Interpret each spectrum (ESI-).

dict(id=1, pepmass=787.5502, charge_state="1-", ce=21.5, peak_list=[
    (787.549, 999, "precursor"),
    (570.382, 43),
    (523.300, 50),
    (431.253, 46),
    (295.264, 245, "C19H35O2-"),
    (281.248, 478, "C18H33O2-")
])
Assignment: Ion formula probably C43H80O10P-. Estimated probability 0.51. It comes off at 14.6 min.

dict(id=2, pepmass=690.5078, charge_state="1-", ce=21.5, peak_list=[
    (690.508, 451, "precursor"),
    (545.418, 26),
    (452.279, 68, "C21H43NO7P-"),
    (433.914, 28),
    (433.854, 26),
    (338.692, 28),
    (320.944, 26),
    (255.233, 999, "C16H31O2-"),
    (227.227, 27)
])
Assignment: A weak lead: PE 32:0, C37H74NO8P, [M-H]-. Estimated probability 0.56. It comes off at 14.8 min.

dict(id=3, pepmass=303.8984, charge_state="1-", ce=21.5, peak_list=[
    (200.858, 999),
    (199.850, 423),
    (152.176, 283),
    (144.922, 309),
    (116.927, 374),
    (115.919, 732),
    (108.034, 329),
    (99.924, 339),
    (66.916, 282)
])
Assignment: Likely inorganic or metal-containing ion. Estimated probability 0.80. It comes off at 14.8 min.

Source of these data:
Organism: Solanum lycopersicum
Mass spectrometer: Thermo Q Exactive Plus Orbitrap
Study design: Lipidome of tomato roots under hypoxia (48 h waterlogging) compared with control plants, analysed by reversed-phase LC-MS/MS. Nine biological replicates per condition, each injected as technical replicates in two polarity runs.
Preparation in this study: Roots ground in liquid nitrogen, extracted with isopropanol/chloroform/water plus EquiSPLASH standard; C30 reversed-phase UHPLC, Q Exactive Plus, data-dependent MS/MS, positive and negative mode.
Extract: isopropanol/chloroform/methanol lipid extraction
Material: roots
Method: C30 reversed phase, negative mode
Strain: Moneymaker
Treatment: hypoxia (48 h waterlogging)
Title: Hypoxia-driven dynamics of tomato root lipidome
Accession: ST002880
